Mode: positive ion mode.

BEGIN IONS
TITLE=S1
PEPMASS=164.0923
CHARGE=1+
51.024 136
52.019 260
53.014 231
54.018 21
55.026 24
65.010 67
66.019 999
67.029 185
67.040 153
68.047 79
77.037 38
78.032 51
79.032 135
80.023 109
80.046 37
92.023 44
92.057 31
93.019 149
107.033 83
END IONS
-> Ion C7H10N5+, likely [M+H]+ of C7H9N5; structure open. Estimated probability 0.95. RT 0.7 min.
Peak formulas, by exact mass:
- 51.024 = C4H3+
- 52.019 = C3H2N+
- 53.014 = C2HN2+
- 67.029 = C3H3N2+ (loss of C4H7N3)
- 78.032 = C5H4N+ (loss of C2H6N4)
- 80.023 = C3H2N3+ (loss of C4H8N2)
- 92.023 = C4H2N3+ (loss of C3H8N2)
Structure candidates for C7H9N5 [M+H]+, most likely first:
- 6-dimethylaminopurine, CN(C)c1ncnc2nc[nH]c12 (0.26)
- N,N-dimethylpurin-4-amine, CN(C)C12N=CN=CC1=NC=N2 (0.06)
- other (0.68)

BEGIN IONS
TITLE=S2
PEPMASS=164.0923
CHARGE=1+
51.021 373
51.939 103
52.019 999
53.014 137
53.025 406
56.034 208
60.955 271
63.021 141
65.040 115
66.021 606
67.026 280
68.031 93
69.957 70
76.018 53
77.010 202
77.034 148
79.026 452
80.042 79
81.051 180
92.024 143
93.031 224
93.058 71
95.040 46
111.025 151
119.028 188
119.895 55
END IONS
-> Ion C7H10N5+, likely [M+H]+ of C7H9N5; structure open. Much of the strong signal is not assigned to this ion. RT 0.7 min.

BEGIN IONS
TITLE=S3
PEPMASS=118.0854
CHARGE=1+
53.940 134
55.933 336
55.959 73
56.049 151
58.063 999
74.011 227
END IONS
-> Ion formula C5H12NO2+; adduct and structure open. A better scan would help confirm this. Much of the strong signal is not assigned to this ion. RT 0.6 min.

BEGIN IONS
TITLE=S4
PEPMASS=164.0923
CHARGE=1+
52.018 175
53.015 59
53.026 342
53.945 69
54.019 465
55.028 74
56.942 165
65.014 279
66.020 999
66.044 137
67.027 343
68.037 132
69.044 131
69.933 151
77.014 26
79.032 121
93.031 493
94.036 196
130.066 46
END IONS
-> Likely 6-dimethylaminopurine, CN(C)c1ncnc2nc[nH]c12 (C7H9N5, [M+H]+). Estimated probability 0.86. RT 0.7 min.
Peak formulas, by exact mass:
- 52.018 = C3H2N+
- 53.015 = C2HN2+
- 65.014 = C3HN2+ (loss of C4H9N3)
- 69.044 = C3H5N2+ (loss of C4H5N3)
Structure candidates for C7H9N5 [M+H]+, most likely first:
- 6-dimethylaminopurine, CN(C)c1ncnc2nc[nH]c12 (0.86)
- other (0.14)

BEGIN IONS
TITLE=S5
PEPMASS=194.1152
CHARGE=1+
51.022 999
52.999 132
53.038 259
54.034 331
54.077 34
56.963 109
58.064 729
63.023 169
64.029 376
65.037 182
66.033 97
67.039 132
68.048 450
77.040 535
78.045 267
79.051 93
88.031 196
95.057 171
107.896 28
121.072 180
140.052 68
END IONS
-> Ion C11H16NO2+, likely [M+H]+ of C11H15NO2; structure open. A better scan would help confirm this. Estimated probability 0.74. RT 0.9 min.
Peak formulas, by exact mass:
- 51.022 = C4H3+
- 53.038 = C4H5+
- 54.034 = C3H4N+
- 58.064 = C3H8N+
- 63.023 = C5H3+
- 65.037 = C5H5+
- 68.048 = C4H6N+
- 77.040 = C6H5+

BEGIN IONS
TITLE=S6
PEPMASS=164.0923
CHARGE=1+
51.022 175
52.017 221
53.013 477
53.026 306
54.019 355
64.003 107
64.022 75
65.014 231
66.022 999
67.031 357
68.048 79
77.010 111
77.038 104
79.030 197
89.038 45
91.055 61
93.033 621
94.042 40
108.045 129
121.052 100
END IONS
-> Likely 6-dimethylaminopurine, CN(C)c1ncnc2nc[nH]c12 (C7H9N5, [M+H]+). Estimated probability 0.85. RT 0.6 min.
Peak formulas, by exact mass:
- 51.022 = C4H3+
- 52.017 = C3H2N+
- 53.013 = C2HN2+
- 65.014 = C3HN2+ (loss of C4H9N3)
- 68.048 = C4H6N+ (loss of C3H4N4)
- 79.030 = C4H3N2+ (loss of C3H7N3)
- 121.052 = C5H5N4+ (loss of C2H5N)
Structure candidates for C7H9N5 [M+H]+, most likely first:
- 6-dimethylaminopurine, CN(C)c1ncnc2nc[nH]c12 (0.85)
- other (0.15)

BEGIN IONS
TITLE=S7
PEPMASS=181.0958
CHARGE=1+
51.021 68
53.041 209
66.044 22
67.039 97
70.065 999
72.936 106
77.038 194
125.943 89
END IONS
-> Ion formula C9H13N2O2+; adduct and structure open. A better scan would help confirm this. Estimated probability 0.98. RT 0.6 min.
Peak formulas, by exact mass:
- 70.065 = C4H8N+
- 77.038 = C6H5+

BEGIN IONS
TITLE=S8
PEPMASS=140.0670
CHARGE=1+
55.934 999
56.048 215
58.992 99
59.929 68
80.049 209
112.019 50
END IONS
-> Ion formula C5H11NNaO2+; adduct and structure open. This ion alone may not settle the call. Much of the strong signal is not assigned to this ion. RT 0.7 min.

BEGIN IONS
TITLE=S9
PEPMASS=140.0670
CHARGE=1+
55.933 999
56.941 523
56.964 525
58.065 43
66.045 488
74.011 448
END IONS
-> Ion formula C5H11NNaO2+; adduct and structure open. This ion alone may not settle the call. Much of the strong signal is not assigned to this ion. RT 0.8 min.

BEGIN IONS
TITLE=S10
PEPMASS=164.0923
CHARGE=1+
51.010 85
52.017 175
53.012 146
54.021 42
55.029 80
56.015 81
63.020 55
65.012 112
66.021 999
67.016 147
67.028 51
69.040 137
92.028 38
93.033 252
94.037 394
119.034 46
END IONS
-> Tentatively 6-dimethylaminopurine, CN(C)c1ncnc2nc[nH]c12 (C7H9N5, [M+H]+). Estimated probability 0.53. RT 0.6 min.
Peak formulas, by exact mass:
- 52.017 = C3H2N+
- 53.012 = C2HN2+
- 55.029 = C2H3N2+
- 65.012 = C3HN2+ (loss of C4H9N3)
- 119.034 = C5H3N4+ (loss of C2H7N)
Structure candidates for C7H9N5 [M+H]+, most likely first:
- 6-dimethylaminopurine, CN(C)c1ncnc2nc[nH]c12 (0.53)
- N,N-dimethylpurin-4-amine, CN(C)C12N=CN=CC1=NC=N2 (0.05)
- other (0.42)

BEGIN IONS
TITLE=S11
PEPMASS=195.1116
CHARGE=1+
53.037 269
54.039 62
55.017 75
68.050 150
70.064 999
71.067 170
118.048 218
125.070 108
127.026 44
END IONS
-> Likely O=C1C2CCCN2C(=O)C2CCCN12 or a close isomer (C10H14N2O2, [M+H]+). Estimated probability 0.71. RT 0.9 min.
Peak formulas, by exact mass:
- 53.037 = C4H5+
- 55.017 = C3H3O+
- 68.050 = C4H6N+
- 70.064 = C4H8N+
- 125.070 = C6H9N2O+ (loss of C4H6O)
Structure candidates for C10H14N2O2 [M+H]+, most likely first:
- O=C1C2CCCN2C(=O)C2CCCN12 (0.71)
- C=CCC1NC(=O)C2CCCN2C1=O (0.05)
- other (0.24)

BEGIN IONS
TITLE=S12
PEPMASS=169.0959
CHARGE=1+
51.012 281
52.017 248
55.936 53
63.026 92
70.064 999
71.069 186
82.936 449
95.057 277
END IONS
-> Ion C8H13N2O2+, likely [M+H]+ of C8H12N2O2; structure open. Estimated probability 0.85. RT 0.7 min.
Peak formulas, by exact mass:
- 52.017 = C3H2N+
- 70.064 = C4H8N+ (loss of C4H5NO2)
Structure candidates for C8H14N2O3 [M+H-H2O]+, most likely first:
- Alanyl-proline, CC(N)C(=O)N1CCCC1C(=O)O (0.18)
- other (0.82)

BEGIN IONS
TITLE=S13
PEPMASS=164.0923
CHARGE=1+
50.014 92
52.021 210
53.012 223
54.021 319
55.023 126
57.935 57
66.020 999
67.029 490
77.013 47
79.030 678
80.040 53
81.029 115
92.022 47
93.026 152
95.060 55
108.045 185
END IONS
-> Likely 6-dimethylaminopurine, CN(C)c1ncnc2nc[nH]c12 (C7H9N5, [M+H]+). Estimated probability 0.76. RT 0.6 min.
Peak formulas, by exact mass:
- 53.012 = C2HN2+
- 67.029 = C3H3N2+ (loss of C4H7N3)
- 77.013 = C4HN2+ (loss of C3H9N3)
- 79.030 = C4H3N2+ (loss of C3H7N3)
- 95.060 = C5H7N2+ (loss of C2H3N3)
Structure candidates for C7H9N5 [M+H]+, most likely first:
- 6-dimethylaminopurine, CN(C)c1ncnc2nc[nH]c12 (0.76)
- N,N-dimethylpurin-4-amine, CN(C)C12N=CN=CC1=NC=N2 (0.05)
- other (0.19)

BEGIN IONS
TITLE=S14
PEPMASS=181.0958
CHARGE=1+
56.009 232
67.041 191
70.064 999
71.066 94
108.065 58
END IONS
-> Best ion formula, uncertain: C9H13N2O2+. Estimated probability 0.79. RT 0.6 min.
Peak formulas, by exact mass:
- 70.064 = C4H8N+

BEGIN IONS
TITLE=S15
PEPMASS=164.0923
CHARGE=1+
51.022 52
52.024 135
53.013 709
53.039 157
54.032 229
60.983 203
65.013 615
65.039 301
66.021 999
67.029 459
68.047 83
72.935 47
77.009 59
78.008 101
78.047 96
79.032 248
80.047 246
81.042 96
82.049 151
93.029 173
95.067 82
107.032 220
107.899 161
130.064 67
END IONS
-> Tentatively 6-dimethylaminopurine, CN(C)c1ncnc2nc[nH]c12 (C7H9N5, [M+H]+). Estimated probability 0.53. RT 0.7 min.
Peak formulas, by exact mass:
- 51.022 = C4H3+
- 53.013 = C2HN2+
- 53.039 = C4H5+
- 65.013 = C3HN2+ (loss of C4H9N3)
- 67.029 = C3H3N2+ (loss of C4H7N3)
- 78.008 = C3N3+ (loss of C4H10N2)
Structure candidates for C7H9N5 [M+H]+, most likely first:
- 6-dimethylaminopurine, CN(C)c1ncnc2nc[nH]c12 (0.53)
- other (0.47)

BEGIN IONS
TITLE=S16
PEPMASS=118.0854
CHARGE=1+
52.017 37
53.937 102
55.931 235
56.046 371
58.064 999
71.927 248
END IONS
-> Ion formula C5H12NO2+; adduct and structure open. A better scan would help confirm this. Estimated probability 0.98. RT 0.7 min.
Peak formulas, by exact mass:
- 58.064 = C3H8N+ (loss of C2H4O2)

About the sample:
Organism or sample type: Antarctic bacteria
Acquired on: Agilent QTOF
Medium: M1
Project: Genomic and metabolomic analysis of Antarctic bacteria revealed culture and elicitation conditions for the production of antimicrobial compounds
